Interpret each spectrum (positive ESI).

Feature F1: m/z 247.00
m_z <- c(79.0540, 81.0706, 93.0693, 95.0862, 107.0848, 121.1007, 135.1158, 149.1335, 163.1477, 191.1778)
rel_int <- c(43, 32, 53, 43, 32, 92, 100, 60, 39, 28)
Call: Likely inorganic or metal-containing ion. A better scan would help confirm this. Estimated probability 0.78. RT 15.4 min.

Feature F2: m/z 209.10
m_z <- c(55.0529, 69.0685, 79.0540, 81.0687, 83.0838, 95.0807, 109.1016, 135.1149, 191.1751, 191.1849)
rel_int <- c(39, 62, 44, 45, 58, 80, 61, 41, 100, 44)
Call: Likely inorganic or metal-containing ion. A better scan would help confirm this. Estimated probability 0.78. RT 15.4 min.

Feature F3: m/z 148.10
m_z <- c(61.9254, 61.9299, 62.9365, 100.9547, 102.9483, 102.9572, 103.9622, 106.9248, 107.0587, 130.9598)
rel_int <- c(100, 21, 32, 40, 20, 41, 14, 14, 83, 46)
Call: Likely inorganic or metal-containing ion. A better scan would help confirm this. Estimated probability 0.78. RT 15.4 min.

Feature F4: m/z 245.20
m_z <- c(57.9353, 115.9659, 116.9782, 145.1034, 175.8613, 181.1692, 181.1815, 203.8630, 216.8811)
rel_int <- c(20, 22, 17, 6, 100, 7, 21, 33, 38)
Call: Likely inorganic or metal-containing ion. A better scan would help confirm this. Estimated probability 0.78. RT 15.4 min.

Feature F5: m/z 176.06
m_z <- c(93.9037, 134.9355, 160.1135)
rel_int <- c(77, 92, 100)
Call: Likely inorganic or metal-containing ion. A better scan would help confirm this. Estimated probability 0.78. RT 15.4 min.

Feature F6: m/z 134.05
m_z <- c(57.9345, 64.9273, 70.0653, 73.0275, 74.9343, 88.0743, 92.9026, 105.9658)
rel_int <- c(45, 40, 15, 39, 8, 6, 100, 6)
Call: Likely inorganic or metal-containing ion. A better scan would help confirm this. Estimated probability 0.78. RT 15.4 min.

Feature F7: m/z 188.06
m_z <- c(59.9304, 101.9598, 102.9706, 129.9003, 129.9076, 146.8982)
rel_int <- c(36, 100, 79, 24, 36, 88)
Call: Likely inorganic or metal-containing ion. A better scan would help confirm this. Estimated probability 0.78. RT 15.4 min.

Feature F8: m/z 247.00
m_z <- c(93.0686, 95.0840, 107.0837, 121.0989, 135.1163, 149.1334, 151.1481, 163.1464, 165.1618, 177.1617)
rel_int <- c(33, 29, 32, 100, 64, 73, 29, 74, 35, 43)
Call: Likely inorganic or metal-containing ion. A better scan would help confirm this. Estimated probability 0.78. RT 15.4 min.

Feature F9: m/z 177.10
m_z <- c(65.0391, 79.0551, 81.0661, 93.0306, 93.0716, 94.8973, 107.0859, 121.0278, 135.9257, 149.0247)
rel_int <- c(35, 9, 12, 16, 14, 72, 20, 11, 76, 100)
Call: Fragments with one fitting formula: 107.0859 C8H11+. RT 15.4 min.

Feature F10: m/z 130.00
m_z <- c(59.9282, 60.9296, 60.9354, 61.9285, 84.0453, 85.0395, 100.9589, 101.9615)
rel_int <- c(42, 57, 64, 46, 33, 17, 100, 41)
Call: Likely inorganic or metal-containing ion. Estimated probability 0.80. RT 15.4 min.

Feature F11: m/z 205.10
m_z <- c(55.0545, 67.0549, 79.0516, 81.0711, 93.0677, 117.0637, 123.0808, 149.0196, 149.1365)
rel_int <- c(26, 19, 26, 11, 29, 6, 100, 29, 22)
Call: Fragments with one fitting formula: 55.0545 C4H7+. RT 15.4 min.

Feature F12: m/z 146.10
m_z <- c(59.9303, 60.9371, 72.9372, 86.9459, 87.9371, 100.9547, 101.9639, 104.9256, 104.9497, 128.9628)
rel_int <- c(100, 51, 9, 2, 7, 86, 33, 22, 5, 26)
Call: Likely inorganic or metal-containing ion. Estimated probability 0.80. RT 15.4 min.

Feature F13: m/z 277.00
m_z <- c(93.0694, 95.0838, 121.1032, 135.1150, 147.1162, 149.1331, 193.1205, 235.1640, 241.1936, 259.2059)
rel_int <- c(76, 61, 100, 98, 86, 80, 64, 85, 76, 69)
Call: Unassigned. RT 15.4 min.

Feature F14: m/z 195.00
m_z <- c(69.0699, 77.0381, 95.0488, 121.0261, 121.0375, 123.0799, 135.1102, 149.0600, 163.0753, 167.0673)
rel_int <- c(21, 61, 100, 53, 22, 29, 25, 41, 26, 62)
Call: Unknown. RT 15.4 min.

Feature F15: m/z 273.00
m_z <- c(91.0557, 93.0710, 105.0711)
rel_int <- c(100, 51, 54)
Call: Likely inorganic or metal-containing ion. A better scan would help confirm this. Estimated probability 0.78. RT 15.4 min.

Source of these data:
Organism: Mus musculus
MS platform: ABI Sciex 5600 TripleTOF
Treatment: none (chow diet)
Genotype: Ahr heterozygous (Ahr+/-)
Material: serum
Sample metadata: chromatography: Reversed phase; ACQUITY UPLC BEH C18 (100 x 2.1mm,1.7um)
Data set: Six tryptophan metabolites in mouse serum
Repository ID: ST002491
